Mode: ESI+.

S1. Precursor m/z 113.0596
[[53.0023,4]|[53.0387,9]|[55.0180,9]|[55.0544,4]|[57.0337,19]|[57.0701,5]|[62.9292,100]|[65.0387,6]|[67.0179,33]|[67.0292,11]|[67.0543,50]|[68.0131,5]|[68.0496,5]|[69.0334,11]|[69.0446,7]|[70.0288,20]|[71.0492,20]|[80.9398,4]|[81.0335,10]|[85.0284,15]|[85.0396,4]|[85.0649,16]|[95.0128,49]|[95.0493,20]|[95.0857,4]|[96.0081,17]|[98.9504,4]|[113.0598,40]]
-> Likely formula C6H8O2 ([M+H]+, ion C6H9O2+). The spectrum may be mixed. Eluted at 2.2 min. CE 60.

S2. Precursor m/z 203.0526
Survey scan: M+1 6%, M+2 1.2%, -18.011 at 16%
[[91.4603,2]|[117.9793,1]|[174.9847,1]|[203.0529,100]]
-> Tentative composition C6H12NaO6+. This scan alone may not settle the call. Eluted at 1.9 min. CE 60.

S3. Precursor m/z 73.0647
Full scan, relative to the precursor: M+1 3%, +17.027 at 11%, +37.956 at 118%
[[53.0389,5]|[55.0181,7]|[55.0545,100] (C4H7+ (H2O lost))|[58.0415,12]|[73.0649,69] (C4H9O+ (precursor))]
-> Likely formula C4H8O ([M+H]+, ion C4H9O+). Class: Organooxygen compounds. Estimated probability 0.95. Eluted at 2.0 min. CE 60.
Ranked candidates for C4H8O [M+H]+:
  Butanone, CCC(C)=O: 29%
  2-methylpropanal, CC(C)C=O: 11%
  none of these: 60%

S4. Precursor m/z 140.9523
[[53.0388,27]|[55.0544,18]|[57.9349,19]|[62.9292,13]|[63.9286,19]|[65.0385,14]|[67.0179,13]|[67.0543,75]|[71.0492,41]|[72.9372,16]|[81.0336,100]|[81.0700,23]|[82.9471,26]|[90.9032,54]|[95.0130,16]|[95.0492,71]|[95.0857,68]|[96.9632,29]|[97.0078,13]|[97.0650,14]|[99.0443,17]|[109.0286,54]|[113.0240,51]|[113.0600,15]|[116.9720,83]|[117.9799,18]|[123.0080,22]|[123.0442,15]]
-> Unassigned. The spectrum may be mixed. Eluted at 2.3 min. CE 60.

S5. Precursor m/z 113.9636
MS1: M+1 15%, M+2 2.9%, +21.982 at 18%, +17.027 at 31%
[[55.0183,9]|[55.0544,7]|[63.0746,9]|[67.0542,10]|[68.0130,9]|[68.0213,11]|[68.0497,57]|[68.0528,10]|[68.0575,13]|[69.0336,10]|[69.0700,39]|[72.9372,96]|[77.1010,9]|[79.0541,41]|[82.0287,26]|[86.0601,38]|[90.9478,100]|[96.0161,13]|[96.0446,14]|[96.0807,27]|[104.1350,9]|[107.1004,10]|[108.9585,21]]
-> Reads as iron adduct ion (FeC2H4NO+). Estimated probability 0.97. Eluted at 2.2 min. CE 60.

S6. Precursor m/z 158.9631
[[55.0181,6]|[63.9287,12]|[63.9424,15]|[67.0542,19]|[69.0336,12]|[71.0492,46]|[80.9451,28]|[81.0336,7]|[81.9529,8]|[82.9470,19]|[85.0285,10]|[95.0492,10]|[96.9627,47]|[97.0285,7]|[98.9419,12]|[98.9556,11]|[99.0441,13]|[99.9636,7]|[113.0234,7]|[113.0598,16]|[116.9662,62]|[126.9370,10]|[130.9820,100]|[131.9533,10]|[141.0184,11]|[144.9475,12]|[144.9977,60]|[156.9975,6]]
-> Likely inorganic or metal-containing ion. Estimated probability 0.80. The spectrum may be mixed. Eluted at 2.0 min. CE 60.

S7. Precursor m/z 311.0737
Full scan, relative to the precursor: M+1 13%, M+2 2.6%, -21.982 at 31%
[[52.0444,1]|[60.0926,1]|[66.9298,2]|[95.0854,2]|[148.1403,2]|[149.0211,67] (C6H6NaO3+)|[185.0426,17] (C6H10NaO5+)|[245.7601,2]|[311.0743,100] (C12H16NaO8+ (precursor))]
-> [M+Na]+ of C12H16O8; a weak lead is Cc1occc(=O)c1OC1OC(CO)C(O)C(O)C1O or something close to it. Estimated probability 0.59. Eluted at 2.3 min. CE 60.
Ranked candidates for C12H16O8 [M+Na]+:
  Cc1occc(=O)c1OC1OC(CO)C(O)C(O)C1O: 44%
  4-(beta-d-glucopyranosyloxy)-6-methyl-2h-pyran-2-one, Cc1cc(OC2OC(CO)C(O)C(O)C2O)cc(=O)o1: 10%
  Glucosylisomaltol, CC(=O)c1occc1OC1OC(CO)C(O)C(O)C1O: 9%
  none of these: 37%

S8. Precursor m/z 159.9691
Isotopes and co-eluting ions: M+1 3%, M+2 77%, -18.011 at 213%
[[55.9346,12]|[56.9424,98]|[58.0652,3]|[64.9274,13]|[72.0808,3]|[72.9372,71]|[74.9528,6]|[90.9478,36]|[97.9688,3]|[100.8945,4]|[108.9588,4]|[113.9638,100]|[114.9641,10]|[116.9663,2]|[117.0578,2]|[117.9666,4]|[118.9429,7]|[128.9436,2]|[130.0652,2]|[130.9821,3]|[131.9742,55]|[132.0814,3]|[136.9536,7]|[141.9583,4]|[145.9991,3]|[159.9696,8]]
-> Likely inorganic or metal-containing ion. Estimated probability 0.80. Eluted at 2.3 min. CE 60.

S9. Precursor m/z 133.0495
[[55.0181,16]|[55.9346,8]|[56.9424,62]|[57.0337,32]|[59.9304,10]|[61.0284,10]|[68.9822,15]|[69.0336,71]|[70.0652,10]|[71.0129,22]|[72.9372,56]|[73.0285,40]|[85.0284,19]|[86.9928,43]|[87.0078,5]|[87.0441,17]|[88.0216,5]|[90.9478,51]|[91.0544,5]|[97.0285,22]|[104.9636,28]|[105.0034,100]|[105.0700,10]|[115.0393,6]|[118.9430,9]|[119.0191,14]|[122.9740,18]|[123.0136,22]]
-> Ion formula C5H9O4+; adduct and structure open. Some main peaks are unassigned, so the spectrum may be mixed. The spectrum may be mixed. Eluted at 2.2 min. CE 60.

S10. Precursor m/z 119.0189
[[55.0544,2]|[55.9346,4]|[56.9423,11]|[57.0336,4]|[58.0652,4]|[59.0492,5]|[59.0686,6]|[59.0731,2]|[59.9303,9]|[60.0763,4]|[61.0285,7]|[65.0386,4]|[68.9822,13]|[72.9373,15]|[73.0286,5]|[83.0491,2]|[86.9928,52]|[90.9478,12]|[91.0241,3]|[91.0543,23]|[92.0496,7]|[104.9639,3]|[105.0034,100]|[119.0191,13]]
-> Reads as magnesium adduct ion (MgC2H7O4+). Estimated probability 0.82. The spectrum may be mixed. Eluted at 2.1 min. CE 60.

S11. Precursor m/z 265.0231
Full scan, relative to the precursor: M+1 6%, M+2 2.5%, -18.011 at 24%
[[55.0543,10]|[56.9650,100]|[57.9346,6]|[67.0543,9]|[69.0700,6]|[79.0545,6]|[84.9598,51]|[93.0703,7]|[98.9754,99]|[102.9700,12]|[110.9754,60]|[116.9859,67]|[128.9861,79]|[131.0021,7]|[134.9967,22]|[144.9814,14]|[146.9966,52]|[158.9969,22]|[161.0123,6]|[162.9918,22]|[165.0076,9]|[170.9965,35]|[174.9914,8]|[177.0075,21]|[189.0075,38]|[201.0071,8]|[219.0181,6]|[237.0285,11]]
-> Reads as calcium adduct ion (CaC7H13O8+). Estimated probability 0.84. Eluted at 2.1 min. CE 60.

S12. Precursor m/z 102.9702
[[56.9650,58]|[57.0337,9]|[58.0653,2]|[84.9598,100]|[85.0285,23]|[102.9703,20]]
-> Likely inorganic or metal-containing ion. Estimated probability 0.80. The spectrum may be mixed. Eluted at 2.3 min. CE 60.

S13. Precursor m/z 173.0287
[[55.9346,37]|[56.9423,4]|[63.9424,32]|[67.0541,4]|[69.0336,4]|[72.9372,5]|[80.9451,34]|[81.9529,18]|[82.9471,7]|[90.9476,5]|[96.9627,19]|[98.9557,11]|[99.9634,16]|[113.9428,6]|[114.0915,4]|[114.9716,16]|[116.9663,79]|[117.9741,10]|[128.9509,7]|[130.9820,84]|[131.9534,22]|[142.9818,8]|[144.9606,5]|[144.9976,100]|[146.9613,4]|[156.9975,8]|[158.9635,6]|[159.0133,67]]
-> Likely inorganic or metal-containing ion. Estimated probability 0.80. The spectrum may be mixed. Eluted at 2.1 min. CE 60.

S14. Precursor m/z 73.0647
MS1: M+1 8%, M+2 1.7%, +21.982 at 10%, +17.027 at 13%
[[53.0388,5]|[55.0181,8]|[55.0545,100] (C4H7+ (H2O lost))|[58.0415,10]|[73.0649,67] (C4H9O+ (precursor))]
-> Likely formula C4H8O ([M+H]+, ion C4H9O+). Class: Organooxygen compounds. Estimated probability 0.95. Eluted at 2.2 min. CE 60.
Ranked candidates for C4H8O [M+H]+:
  Butanone, CCC(C)=O: 29%
  2-methylpropanal, CC(C)C=O: 11%
  none of these: 60%

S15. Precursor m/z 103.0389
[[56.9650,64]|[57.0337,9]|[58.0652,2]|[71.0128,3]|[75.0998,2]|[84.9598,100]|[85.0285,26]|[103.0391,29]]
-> Likely formula C4H6O3 ([M+H]+, ion C4H7O3+). Some main peaks are unassigned, so the spectrum may be mixed. The spectrum may be mixed. Eluted at 2.3 min. CE 60.

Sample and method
Mass spectrometer: Thermo Q Exactive Orbitrap
Sample metadata: run type: pooled QC; method: positive mode, data-dependent top5 MS2; chromatography: Reversed phase; ACQUITY UPLC BEH C18 (100 x 2.1mm,1.7um); material: Plant
Study: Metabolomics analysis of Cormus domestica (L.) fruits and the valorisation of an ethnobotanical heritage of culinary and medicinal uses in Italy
